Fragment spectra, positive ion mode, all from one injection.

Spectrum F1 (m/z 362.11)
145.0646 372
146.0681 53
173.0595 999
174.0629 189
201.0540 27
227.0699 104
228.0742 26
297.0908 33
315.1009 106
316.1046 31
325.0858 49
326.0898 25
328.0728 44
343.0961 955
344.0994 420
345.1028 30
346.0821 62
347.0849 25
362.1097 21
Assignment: C22H17O5+; most likely C22H16O5 as [M+H]+. No structure assigned. What was isolated is the M+1 isotope of that ion. Retention 246 s.

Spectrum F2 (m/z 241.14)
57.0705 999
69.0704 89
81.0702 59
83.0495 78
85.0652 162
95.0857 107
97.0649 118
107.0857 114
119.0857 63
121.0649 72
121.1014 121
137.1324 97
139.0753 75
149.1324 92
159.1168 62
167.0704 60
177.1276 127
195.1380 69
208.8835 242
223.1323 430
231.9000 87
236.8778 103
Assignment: Low-mass fragments fit 85.0652 C5H9O+, 69.0704 C5H9+. No formula scored well. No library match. Retention 247 s.

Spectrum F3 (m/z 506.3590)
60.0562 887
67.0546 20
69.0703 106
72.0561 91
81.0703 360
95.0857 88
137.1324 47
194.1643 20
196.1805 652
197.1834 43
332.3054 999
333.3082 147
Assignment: Low-mass fragments fit 95.0857 C7H11+, 81.0703 C6H9+, 72.0561 C2H6N3+, 69.0703 C5H9+. No formula scored well. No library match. Retention 252 s.

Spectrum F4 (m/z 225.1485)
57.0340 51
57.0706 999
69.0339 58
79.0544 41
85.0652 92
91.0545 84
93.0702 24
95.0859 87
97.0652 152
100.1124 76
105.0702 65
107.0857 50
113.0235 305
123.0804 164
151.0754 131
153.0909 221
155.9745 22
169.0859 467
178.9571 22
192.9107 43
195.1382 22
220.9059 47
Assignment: Low-mass fragments fit 123.0804 C8H11O+, 113.0235 C5H5O3+, 105.0702 C8H9+, 100.1124 C6H14N+, 97.0652 C6H9O+, 95.0859 C7H11+, 91.0545 C7H7+, 85.0652 C5H9O+, 69.0339 C4H5O+, 57.0340 C3H5O+. No formula scored well. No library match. Retention 257 s.

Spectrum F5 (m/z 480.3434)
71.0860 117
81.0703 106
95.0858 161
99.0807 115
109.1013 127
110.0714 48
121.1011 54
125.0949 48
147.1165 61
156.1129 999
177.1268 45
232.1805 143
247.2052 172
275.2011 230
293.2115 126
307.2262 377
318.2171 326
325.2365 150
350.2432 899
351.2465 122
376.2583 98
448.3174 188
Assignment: Low-mass fragments fit 156.1129 C7H14N3O+, 147.1165 C11H15+, 109.1013 C8H13+, 99.0807 C6H11O+, 95.0858 C7H11+, 81.0703 C6H9+, 71.0860 C5H11+. No formula scored well. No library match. Retention 275 s.

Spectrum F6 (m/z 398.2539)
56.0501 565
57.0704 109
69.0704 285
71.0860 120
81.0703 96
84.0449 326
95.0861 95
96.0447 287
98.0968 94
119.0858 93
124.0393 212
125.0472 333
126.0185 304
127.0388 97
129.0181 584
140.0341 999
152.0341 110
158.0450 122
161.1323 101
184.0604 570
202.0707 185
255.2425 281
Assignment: Low-mass fragments fit 161.1323 C12H17+, 158.0450 C6H8NO4+, 152.0341 C7H6NO3+, 140.0341 C6H6NO3+, 127.0388 C6H7O3+, 126.0185 C5H4NO3+, 124.0393 C6H6NO2+, 119.0858 C9H11+, 98.0968 C6H12N+, 96.0447 C5H6NO+, 95.0861 C7H11+, 84.0449 C4H6NO+, 81.0703 C6H9+, 71.0860 C5H11+, 69.0704 C5H9+, 57.0704 C4H9+. Possible markers: 84.0449 (glutamate or glutamine fragment). No formula scored well. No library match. Retention 277 s.

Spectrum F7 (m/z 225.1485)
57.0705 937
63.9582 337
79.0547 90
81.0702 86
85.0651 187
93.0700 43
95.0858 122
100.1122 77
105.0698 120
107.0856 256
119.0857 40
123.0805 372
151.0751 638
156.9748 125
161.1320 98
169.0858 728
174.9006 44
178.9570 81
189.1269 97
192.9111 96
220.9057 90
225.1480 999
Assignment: Low-mass fragments fit 123.0805 C8H11O+, 107.0856 C8H11+, 105.0698 C8H9+, 100.1122 C6H14N+, 95.0858 C7H11+, 85.0651 C5H9O+, 81.0702 C6H9+, 79.0547 C6H7+. No formula scored well. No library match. Retention 294 s.

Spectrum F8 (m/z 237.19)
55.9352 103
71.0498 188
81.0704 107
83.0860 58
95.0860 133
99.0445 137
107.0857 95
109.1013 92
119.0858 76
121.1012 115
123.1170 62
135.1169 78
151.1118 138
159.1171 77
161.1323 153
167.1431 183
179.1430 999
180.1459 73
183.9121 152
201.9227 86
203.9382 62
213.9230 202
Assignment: No formula scored well. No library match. Retention 309 s.

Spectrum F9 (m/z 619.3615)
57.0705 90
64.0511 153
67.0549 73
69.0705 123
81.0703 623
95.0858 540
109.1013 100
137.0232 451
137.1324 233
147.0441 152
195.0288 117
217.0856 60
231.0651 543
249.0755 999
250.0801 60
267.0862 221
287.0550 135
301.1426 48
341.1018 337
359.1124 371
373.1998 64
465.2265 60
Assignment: Low-mass fragments fit 137.1324 C10H17+, 109.1013 C8H13+, 95.0858 C7H11+, 81.0703 C6H9+, 69.0705 C5H9+, 67.0549 C5H7+, 57.0705 C4H9+. No formula scored well. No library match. Retention 400 s.

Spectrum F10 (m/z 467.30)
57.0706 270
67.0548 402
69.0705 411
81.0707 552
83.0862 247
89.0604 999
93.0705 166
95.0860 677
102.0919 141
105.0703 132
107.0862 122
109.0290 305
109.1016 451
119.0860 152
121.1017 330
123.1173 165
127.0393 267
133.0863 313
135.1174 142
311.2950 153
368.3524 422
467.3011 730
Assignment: Low-mass fragments fit 133.0863 C6H13O3+, 127.0393 C6H7O3+, 123.1173 C9H15+, 119.0860 C9H11+, 109.1016 C8H13+, 109.0290 C6H5O2+, 105.0703 C8H9+, 102.0919 C5H12NO+, 95.0860 C7H11+, 93.0705 C7H9+, 69.0705 C5H9+, 67.0548 C5H7+. Possible markers: 133.0863 (polyethylene glycol unit). No formula scored well. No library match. Retention 409 s.

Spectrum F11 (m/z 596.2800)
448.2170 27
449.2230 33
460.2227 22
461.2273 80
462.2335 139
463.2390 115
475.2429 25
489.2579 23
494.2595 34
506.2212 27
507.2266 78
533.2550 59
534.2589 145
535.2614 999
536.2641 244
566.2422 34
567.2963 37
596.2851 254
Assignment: No formula scored well. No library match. Retention 452 s.

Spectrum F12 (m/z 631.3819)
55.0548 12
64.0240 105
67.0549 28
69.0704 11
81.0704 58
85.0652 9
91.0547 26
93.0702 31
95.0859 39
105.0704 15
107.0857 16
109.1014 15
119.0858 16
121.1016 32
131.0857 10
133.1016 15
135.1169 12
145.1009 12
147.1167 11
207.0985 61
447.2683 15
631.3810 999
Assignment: Low-mass fragments fit 147.1167 C11H15+, 145.1009 C11H13+, 133.1016 C10H13+, 131.0857 C10H11+, 119.0858 C9H11+, 109.1014 C8H13+, 107.0857 C8H11+, 105.0704 C8H9+, 95.0859 C7H11+, 93.0702 C7H9+, 91.0547 C7H7+, 85.0652 C5H9O+, 81.0704 C6H9+, 69.0704 C5H9+, 55.0548 C4H7+. Possible markers: 91.0547 (benzyl or tropylium). No formula scored well. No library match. Retention 456 s.

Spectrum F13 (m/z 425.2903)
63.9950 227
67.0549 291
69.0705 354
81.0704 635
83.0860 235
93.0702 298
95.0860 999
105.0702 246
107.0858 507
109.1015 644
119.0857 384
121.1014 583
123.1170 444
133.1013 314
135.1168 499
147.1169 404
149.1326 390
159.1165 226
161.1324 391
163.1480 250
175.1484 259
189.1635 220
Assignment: Low-mass fragments fit 163.1480 C12H19+, 161.1324 C12H17+, 159.1165 C12H15+, 149.1326 C11H17+, 147.1169 C11H15+, 133.1013 C10H13+, 123.1170 C9H15+, 119.0857 C9H11+, 109.1015 C8H13+, 107.0858 C8H11+, 105.0702 C8H9+, 95.0860 C7H11+, 93.0702 C7H9+, 83.0860 C6H11+, 81.0704 C6H9+, 67.0549 C5H7+. No formula scored well. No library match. Retention 456 s.

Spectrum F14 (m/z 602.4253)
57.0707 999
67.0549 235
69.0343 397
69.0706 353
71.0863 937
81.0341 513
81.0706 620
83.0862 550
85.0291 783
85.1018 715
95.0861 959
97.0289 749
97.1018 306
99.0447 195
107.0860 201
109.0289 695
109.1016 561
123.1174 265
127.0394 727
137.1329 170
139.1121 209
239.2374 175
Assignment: Low-mass fragments fit 139.1121 C9H15O+, 137.1329 C10H17+, 127.0394 C6H7O3+, 123.1174 C9H15+, 109.1016 C8H13+, 109.0289 C6H5O2+, 107.0860 C8H11+, 99.0447 C5H7O2+, 97.1018 C7H13+, 97.0289 C5H5O2+, 95.0861 C7H11+, 85.1018 C6H13+, 85.0291 C4H5O2+, 81.0341 C5H5O+, 67.0549 C5H7+. No formula scored well. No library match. Retention 478 s.

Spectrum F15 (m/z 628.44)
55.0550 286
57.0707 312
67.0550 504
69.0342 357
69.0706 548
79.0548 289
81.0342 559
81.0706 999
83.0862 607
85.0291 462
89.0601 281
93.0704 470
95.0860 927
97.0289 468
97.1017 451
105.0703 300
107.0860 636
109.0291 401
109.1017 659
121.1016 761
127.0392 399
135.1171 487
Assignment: Low-mass fragments fit 127.0392 C6H7O3+, 109.1017 C8H13+, 109.0291 C6H5O2+, 107.0860 C8H11+, 105.0703 C8H9+, 97.1017 C7H13+, 97.0289 C5H5O2+, 95.0860 C7H11+, 93.0704 C7H9+, 89.0601 C4H9O2+, 83.0862 C6H11+, 79.0548 C6H7+. Possible markers: 89.0601 (polyethylene glycol unit). No formula scored well. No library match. Retention 481 s.

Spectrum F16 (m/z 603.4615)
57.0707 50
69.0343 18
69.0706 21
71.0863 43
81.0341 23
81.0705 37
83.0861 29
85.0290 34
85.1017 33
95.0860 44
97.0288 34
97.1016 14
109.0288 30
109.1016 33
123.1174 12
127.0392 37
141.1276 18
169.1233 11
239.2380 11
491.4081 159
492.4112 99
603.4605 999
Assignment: Low-mass fragments fit 141.1276 C9H17O+, 127.0392 C6H7O3+, 123.1174 C9H15+, 109.1016 C8H13+, 109.0288 C6H5O2+, 97.1016 C7H13+, 97.0288 C5H5O2+, 95.0860 C7H11+, 85.1017 C6H13+, 85.0290 C4H5O2+, 83.0861 C6H11+, 81.0705 C6H9+, 81.0341 C5H5O+. No formula scored well. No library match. Retention 488 s.

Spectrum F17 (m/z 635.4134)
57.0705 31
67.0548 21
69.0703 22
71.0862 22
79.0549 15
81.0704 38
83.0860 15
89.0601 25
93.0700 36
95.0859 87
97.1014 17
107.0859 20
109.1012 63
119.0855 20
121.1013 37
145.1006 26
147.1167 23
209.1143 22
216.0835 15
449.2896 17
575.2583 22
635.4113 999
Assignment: Low-mass fragments fit 147.1167 C11H15+, 119.0855 C9H11+, 109.1012 C8H13+, 107.0859 C8H11+, 97.1014 C7H13+, 95.0859 C7H11+, 93.0700 C7H9+, 89.0601 C4H9O2+, 83.0860 C6H11+, 81.0704 C6H9+, 79.0549 C6H7+, 69.0703 C5H9+, 67.0548 C5H7+. Possible markers: 89.0601 (polyethylene glycol unit). No formula scored well. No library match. Retention 490 s.

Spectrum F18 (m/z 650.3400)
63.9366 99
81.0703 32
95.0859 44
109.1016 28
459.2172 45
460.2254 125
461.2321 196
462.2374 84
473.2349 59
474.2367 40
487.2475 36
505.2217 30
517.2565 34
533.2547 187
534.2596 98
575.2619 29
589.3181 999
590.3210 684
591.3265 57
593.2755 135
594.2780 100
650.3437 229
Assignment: No formula scored well. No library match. Retention 512 s.

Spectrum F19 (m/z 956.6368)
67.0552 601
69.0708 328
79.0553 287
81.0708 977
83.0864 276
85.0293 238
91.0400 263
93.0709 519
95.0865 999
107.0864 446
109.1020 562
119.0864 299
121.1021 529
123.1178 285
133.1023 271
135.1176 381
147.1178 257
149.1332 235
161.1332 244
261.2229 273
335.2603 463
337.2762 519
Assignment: Low-mass fragments fit 161.1332 C12H17+, 149.1332 C11H17+. No formula scored well. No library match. Retention 526 s.

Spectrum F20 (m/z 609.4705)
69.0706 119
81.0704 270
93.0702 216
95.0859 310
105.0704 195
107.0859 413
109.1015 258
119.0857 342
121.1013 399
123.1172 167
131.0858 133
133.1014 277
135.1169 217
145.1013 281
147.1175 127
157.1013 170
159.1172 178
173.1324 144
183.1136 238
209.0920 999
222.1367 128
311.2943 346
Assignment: Low-mass fragments fit 173.1324 C13H17+, 159.1172 C12H15+, 157.1013 C12H13+, 147.1175 C11H15+, 145.1013 C11H13+, 133.1014 C10H13+, 131.0858 C10H11+, 123.1172 C9H15+, 119.0857 C9H11+, 109.1015 C8H13+, 107.0859 C8H11+, 105.0704 C8H9+, 95.0859 C7H11+, 93.0702 C7H9+, 81.0704 C6H9+. No formula scored well. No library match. Retention 528 s.

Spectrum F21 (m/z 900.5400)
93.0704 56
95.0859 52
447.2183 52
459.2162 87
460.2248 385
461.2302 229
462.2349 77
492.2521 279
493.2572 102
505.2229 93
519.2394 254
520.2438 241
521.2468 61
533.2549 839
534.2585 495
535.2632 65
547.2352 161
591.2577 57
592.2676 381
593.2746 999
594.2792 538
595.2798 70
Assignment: Low-mass fragments fit 95.0859 C7H11+, 93.0704 C7H9+. No formula scored well. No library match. Retention 552 s.

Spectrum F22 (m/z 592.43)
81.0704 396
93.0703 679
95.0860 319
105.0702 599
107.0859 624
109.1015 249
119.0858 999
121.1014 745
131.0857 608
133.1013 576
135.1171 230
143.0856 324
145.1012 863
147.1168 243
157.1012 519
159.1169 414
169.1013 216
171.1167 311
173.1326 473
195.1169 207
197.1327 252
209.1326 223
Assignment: Low-mass fragments fit 173.1326 C13H17+, 171.1167 C13H15+, 169.1013 C13H13+, 159.1169 C12H15+, 157.1012 C12H13+, 147.1168 C11H15+, 145.1012 C11H13+, 143.0856 C11H11+, 133.1013 C10H13+, 131.0857 C10H11+, 119.0858 C9H11+, 109.1015 C8H13+, 107.0859 C8H11+, 105.0702 C8H9+, 95.0860 C7H11+, 93.0703 C7H9+, 81.0704 C6H9+. No formula scored well. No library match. Retention 573 s.

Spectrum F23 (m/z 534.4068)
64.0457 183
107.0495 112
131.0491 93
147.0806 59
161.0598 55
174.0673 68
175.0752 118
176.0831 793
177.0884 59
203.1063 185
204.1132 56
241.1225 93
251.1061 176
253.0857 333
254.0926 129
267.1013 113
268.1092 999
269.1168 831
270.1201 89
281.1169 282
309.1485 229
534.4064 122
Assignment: Low-mass fragments fit 107.0495 C7H7O+. No formula scored well. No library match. Retention 587 s.

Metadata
Source: Euphorbiaceae
Instrument: Q-Exactive Plus
Preparation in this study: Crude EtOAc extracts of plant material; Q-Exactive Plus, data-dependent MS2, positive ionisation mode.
Extract: ethyl acetate
Setting: New Caledonia
Method: Q-Exactive Plus, ddMS2, positive mode
Material: plant crude extract
Data set: New Caledonian Euphorbiaceae part1
Tags: euphorbiaceae, new-caledonia
Repository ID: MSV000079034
